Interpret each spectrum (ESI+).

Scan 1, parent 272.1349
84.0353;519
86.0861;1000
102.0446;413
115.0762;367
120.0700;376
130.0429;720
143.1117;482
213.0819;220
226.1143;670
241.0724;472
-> No confident formula. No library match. RT 1.8 min.

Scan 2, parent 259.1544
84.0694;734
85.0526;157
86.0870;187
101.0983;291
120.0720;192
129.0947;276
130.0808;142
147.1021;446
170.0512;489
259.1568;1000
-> No confident formula. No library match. RT 1.8 min.

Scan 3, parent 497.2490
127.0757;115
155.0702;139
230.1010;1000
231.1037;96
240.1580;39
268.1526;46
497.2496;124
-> By mass alone: 127.0757 C7H11O2+. Ranked ion formulas (unconfirmed): C24H37N2O9+, score 0.14. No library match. RT 1.8 min.

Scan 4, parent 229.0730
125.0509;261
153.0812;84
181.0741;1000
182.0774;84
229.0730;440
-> Ranked ion formulas (unconfirmed): C10H14ClN2O2+, score 0.09. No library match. RT 1.9 min.

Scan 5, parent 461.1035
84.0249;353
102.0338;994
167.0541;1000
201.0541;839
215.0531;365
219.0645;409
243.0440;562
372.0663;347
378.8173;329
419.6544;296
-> By mass alone: 102.0338 C7H4N+. No confident formula. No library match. RT 2.0 min.

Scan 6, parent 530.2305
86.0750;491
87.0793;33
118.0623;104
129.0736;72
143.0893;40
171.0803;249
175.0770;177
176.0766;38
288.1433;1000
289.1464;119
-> Ion formula probably C22H33N7NaO7+. Another ion of the same compound would help confirm this. RT 2.0 min.
Assigned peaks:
118.0623 C6H9NNa+
171.0803 C12H11O+

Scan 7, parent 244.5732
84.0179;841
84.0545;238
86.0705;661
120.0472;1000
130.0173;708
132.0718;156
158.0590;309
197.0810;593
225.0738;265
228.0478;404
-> No confident formula. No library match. RT 2.1 min.

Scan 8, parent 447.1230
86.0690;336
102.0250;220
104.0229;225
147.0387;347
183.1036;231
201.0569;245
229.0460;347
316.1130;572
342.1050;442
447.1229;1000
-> No confident formula. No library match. RT 2.1 min.

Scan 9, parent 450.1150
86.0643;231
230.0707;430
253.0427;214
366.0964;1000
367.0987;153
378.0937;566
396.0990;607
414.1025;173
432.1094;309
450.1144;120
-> Ranked ion formulas (unconfirmed): C20H24N3O5S2+, score 0.14. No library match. RT 2.1 min.

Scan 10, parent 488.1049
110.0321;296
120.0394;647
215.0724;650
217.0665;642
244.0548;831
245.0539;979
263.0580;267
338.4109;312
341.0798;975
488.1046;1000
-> Ion formula probably C21H22N5O5S2+. RT 2.2 min.
Assigned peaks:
215.0724 C10H15O3S+
217.0665 C13H13OS+
245.0539 C12H9N2O4+
488.1046 C21H22N5O5S2+ precursor

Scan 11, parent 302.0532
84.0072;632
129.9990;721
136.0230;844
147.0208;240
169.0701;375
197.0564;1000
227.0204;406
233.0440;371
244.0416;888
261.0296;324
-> Mass differences fit C2H5NO2 to 227.0204. By mass alone: 84.0072 C3H2NO2+. No confident formula. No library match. RT 2.2 min.

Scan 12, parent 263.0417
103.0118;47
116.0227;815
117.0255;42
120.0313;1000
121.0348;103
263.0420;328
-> Ranked ion formulas (unconfirmed): C10H7N4O5+, score 0.33. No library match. RT 2.3 min.

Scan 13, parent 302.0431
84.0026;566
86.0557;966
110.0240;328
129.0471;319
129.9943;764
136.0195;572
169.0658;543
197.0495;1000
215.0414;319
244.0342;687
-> By mass alone: 110.0240 C5H4NO2+. No confident formula. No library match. RT 2.3 min.

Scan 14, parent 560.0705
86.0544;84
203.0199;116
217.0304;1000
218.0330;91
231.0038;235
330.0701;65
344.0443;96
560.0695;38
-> Ranked ion formulas (unconfirmed): C21H22NO15S+, score 0.24. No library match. RT 2.3 min.

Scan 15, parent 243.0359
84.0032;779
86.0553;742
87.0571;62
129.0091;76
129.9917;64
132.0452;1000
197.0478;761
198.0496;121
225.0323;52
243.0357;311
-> Ranked ion formulas (unconfirmed): C10H12ClN2OS+, score 0.17. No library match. RT 2.3 min.

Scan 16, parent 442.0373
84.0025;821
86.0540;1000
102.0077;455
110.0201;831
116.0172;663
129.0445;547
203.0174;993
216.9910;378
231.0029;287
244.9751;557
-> No confident formula. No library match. RT 2.3 min.

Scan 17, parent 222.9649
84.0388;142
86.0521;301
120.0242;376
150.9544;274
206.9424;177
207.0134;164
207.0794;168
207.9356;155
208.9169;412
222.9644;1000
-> No confident formula. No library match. RT 3.3 min.

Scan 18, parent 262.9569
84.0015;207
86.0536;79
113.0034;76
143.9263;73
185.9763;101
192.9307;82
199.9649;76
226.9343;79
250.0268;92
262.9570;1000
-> Mass differences fit 2 H2O to 226.9343. No confident formula. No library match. RT 3.6 min.

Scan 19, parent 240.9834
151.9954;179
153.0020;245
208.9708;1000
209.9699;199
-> Reads as inorganic or metal-containing ion. RT 3.6 min.

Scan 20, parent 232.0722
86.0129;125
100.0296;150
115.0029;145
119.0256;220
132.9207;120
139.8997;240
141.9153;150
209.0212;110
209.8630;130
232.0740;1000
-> Mass differences fit C5H8O4 to 100.0296, C6H10O4 to 86.0129. No confident formula. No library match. RT 3.7 min.

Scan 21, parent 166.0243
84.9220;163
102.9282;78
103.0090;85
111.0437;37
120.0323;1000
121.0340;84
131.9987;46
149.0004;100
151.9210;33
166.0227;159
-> Ranked ion formulas (unconfirmed): C6H4N3O3+, score 0.65. Top candidate: [M+H]+ of C6H3N3O3. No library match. RT 4.4 min.

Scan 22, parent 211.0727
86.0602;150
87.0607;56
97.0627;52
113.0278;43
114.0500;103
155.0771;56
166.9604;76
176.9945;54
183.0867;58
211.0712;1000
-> By mass alone: 86.0602 C4H8NO+. No confident formula. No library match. RT 4.7 min.

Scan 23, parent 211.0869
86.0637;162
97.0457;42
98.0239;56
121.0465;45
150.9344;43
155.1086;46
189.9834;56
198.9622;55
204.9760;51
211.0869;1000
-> No confident formula. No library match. RT 5.4 min.

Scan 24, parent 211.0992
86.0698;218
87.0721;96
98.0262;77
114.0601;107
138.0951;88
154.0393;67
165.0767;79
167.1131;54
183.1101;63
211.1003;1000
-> By mass alone: 86.0698 C3H8N3+. No confident formula. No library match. RT 6.0 min.

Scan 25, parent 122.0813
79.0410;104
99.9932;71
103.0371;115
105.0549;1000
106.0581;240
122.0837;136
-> Ion formula probably C4H12NO3+. The call may need more than this one scan. RT 7.3 min.
Assigned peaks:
105.0549 C4H9O3+ (loss of NH3)

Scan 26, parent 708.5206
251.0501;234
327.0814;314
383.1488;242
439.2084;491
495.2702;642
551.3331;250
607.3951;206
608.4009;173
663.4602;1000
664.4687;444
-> Mass differences fit C2H7N to 663.4602. Ranked ion formulas (unconfirmed): C44H70NO6+, score 0.15. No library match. RT 8.7 min.

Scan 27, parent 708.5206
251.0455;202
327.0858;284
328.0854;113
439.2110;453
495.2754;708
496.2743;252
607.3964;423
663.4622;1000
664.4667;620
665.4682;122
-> Mass differences fit C2H7N to 663.4622. Ranked ion formulas (unconfirmed): C44H70NO6+, score 0.23. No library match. RT 9.6 min.

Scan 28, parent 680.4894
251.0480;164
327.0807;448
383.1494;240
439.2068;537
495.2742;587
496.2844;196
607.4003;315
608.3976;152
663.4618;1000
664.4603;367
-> Mass differences fit NH3 to 663.4618. Ranked ion formulas (unconfirmed): C42H66NO6+, score 0.43. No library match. RT 9.6 min.

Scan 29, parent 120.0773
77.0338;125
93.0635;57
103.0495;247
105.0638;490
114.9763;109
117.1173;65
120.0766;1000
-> Mass differences fit NH3 to 103.0495. By mass alone: 103.0495 C3H7N2O2+. No confident formula. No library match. RT 9.6 min.

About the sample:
Species named by the depositors: Homo sapiens
Acquired on: maXis
Material: culture supernatant
Method: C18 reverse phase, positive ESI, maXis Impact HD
Extract: SPE, 100% methanol elution
Setting: aerobic
Strain: Rothia aeria F0474
Medium: tryptic soy broth
Data set: HMP cultures full set
